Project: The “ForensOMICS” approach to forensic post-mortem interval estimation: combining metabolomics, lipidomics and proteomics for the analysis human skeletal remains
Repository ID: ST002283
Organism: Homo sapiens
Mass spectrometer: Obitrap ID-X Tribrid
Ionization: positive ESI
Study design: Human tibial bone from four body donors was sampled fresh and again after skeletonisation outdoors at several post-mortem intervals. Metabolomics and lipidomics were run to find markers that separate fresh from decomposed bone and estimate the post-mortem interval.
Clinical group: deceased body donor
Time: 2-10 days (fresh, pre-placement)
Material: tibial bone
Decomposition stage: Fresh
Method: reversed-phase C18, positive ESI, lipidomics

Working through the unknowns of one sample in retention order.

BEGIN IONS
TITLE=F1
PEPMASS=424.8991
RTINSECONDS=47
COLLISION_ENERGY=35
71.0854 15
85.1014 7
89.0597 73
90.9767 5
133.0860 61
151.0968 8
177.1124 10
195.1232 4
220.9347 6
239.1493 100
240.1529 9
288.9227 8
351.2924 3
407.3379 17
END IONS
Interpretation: Fragments with one fitting formula: 151.0968 C6H15O4+, 89.0597 C4H9O2+, 85.1014 C6H13+, 71.0854 C5H11+. The spectrum may be mixed.

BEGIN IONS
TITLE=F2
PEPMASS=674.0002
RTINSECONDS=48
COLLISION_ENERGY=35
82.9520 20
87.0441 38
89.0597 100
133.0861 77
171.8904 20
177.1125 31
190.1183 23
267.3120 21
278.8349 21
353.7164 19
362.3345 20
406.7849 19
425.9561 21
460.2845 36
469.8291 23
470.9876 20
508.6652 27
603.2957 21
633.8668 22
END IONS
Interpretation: Fragments with one fitting formula: 89.0597 C4H9O2+, 87.0441 C4H7O2+. The spectrum may be mixed.

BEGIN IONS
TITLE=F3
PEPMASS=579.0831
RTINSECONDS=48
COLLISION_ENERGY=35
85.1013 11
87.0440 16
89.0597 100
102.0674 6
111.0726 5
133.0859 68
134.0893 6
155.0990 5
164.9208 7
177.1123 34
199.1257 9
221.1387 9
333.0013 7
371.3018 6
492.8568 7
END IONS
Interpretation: Fragments with one fitting formula: 89.0597 C4H9O2+, 87.0440 C4H7O2+, 85.1013 C6H13+.

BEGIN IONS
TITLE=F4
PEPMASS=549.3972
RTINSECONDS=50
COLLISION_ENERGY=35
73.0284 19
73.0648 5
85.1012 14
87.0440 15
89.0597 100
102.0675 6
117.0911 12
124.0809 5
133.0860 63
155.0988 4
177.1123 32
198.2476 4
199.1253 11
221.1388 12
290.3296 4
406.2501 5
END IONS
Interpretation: Fragments with one fitting formula: 117.0911 C6H13O2+, 89.0597 C4H9O2+, 87.0440 C4H7O2+, 85.1012 C6H13+, 73.0648 C4H9O+, 73.0284 C3H5O2+.

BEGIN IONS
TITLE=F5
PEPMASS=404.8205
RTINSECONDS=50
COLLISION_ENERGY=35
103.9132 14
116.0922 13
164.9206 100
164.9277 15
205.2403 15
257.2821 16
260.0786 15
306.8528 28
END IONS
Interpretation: Reads as inorganic or metal-containing ion. This scan alone may not settle the call. Confidence 0.78.

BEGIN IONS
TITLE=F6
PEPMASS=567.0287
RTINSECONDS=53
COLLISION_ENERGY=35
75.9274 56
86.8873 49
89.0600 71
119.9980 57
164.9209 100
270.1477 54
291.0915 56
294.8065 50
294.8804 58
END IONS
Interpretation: Reads as inorganic or metal-containing ion. This scan alone may not settle the call. Confidence 0.78. The spectrum may be mixed.

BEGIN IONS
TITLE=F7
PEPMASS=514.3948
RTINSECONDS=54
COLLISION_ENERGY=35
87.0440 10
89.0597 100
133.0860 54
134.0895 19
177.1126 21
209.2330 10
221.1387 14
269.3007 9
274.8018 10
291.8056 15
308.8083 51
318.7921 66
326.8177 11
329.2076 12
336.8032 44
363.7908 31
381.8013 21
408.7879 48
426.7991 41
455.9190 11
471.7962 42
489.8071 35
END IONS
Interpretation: The ion is C25H56NO9+. This scan alone may not settle the call. Much of the strong signal is not assigned to this ion. The spectrum may be mixed.

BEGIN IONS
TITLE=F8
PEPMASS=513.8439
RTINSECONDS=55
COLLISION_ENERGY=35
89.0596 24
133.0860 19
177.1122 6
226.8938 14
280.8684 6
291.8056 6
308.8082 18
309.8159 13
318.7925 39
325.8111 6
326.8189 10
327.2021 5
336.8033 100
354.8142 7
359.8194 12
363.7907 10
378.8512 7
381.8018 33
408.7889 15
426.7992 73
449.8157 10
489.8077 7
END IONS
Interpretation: Neutral losses: C5H8O4 to 381.8018. Fragments with one fitting formula: 89.0596 C4H9O2+. The spectrum may be mixed.

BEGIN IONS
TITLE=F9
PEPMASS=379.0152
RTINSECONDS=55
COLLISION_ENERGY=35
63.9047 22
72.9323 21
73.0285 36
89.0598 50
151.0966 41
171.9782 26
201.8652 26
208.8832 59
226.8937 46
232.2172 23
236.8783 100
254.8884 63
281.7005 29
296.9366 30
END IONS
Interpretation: Reads as inorganic or metal-containing ion. Confidence 0.65. The spectrum may be mixed.

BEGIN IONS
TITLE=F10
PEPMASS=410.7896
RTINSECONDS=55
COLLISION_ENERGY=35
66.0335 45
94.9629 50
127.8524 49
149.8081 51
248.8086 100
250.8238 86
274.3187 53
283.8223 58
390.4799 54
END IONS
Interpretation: Reads as inorganic or metal-containing ion. Confidence 0.65. The spectrum may be mixed.

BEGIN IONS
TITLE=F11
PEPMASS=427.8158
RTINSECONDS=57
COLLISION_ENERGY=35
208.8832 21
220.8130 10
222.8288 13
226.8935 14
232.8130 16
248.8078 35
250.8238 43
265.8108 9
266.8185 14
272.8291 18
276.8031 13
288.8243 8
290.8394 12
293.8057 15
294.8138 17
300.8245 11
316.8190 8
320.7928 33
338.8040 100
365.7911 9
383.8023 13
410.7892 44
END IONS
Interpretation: Reads as inorganic or metal-containing ion. Confidence 0.80.

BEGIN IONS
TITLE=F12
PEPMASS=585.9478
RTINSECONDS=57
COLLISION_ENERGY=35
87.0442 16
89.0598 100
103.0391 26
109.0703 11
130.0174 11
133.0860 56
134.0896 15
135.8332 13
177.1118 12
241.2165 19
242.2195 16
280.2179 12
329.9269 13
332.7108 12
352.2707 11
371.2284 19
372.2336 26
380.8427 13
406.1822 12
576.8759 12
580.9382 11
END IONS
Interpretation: Fragments with one fitting formula: 103.0391 C4H7O3+, 89.0598 C4H9O2+, 87.0442 C4H7O2+. The spectrum may be mixed.

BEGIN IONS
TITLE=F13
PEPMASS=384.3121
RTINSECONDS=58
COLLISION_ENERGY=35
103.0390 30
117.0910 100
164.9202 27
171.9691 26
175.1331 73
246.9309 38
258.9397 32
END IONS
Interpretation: Best ion formula, uncertain: C22H42NO4+. Confidence 0.65.
Peak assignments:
175.1331 C9H19O3+
117.0910 C6H13O2+
103.0390 C4H7O3+

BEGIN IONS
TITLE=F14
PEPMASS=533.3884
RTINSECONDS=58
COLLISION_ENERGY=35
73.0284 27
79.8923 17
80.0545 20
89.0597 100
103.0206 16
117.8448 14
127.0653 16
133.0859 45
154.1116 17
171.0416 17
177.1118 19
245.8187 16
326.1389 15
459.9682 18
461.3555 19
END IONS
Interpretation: Fragments with one fitting formula: 89.0597 C4H9O2+, 73.0284 C3H5O2+. The spectrum may be mixed.

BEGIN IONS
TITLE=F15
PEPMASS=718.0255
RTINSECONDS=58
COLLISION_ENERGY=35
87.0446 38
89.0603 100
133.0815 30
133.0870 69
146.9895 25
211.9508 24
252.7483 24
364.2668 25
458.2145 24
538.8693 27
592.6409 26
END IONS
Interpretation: Fragments with one fitting formula: 89.0603 C4H9O2+, 87.0446 C4H7O2+. The spectrum may be mixed.

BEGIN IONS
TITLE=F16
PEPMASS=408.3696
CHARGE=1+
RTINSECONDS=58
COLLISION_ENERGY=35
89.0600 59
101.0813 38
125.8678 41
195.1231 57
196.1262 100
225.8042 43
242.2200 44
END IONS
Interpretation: Best ion formula, uncertain: C22H50NO5+. This scan alone may not settle the call.

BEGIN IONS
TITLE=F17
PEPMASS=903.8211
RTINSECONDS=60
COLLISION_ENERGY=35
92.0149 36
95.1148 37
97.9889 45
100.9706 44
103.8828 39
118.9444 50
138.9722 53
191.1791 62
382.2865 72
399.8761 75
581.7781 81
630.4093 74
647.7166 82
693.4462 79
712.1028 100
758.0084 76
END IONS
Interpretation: Best ion formula, uncertain: C57H108NO6+. The selected precursor is its M+1 isotope peak.

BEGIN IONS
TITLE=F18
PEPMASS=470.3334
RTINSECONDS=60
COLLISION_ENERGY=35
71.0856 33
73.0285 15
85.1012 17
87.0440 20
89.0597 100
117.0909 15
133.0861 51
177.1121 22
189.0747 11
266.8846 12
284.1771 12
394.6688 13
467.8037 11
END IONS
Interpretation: Best ion formula, uncertain: C22H48NO9+. Confidence 0.60.
Peak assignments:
177.1121 C8H17O4+
117.0909 C6H13O2+
89.0597 C4H9O2+
87.0440 C4H7O2+
85.1012 C6H13+
73.0285 C3H5O2+
71.0856 C5H11+
Ranked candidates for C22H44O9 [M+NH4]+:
13% CCCCCCOCCOCCOCCOCCOCCOCCOCCOC(C)=O
7% CCCCCCOCCOCCOCCOCCOCCOCCOCCC(=O)OC
80% not listed

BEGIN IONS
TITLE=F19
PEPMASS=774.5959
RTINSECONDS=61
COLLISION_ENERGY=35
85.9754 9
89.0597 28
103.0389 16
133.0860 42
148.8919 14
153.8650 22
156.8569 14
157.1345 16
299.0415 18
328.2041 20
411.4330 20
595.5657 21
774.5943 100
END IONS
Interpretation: Best ion formula, uncertain: C39H84NO13+. This scan alone may not settle the call. Confidence 0.71.
Peak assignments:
774.5943 C39H84NO13+ precursor
595.5657 C38H75O4+ (CH9NO9 lost)
328.2041 C21H28O3+•
103.0389 C4H7O3+
89.0597 C4H9O2+

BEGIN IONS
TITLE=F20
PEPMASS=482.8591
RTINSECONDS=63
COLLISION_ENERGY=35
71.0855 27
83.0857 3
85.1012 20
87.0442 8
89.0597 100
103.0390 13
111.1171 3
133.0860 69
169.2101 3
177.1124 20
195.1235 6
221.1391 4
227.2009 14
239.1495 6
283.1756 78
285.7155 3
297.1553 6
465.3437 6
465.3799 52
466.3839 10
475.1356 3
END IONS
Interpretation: Fragments with one fitting formula: 103.0390 C4H7O3+, 89.0597 C4H9O2+, 87.0442 C4H7O2+, 85.1012 C6H13+, 71.0855 C5H11+.

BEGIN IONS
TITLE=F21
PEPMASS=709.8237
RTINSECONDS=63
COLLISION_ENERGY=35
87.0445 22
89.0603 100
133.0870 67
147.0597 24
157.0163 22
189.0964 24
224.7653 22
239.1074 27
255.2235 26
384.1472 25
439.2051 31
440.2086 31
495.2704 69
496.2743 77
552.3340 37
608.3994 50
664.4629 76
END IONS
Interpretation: Fragments with one fitting formula: 89.0603 C4H9O2+, 87.0445 C4H7O2+.

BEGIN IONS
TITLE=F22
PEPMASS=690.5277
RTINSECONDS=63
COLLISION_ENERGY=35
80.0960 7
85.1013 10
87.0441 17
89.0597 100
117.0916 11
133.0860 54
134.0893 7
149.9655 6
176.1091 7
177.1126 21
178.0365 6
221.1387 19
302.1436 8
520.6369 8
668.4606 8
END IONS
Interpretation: Fragments with one fitting formula: 117.0916 C6H13O2+, 89.0597 C4H9O2+, 87.0441 C4H7O2+, 85.1013 C6H13+. The spectrum may be mixed.
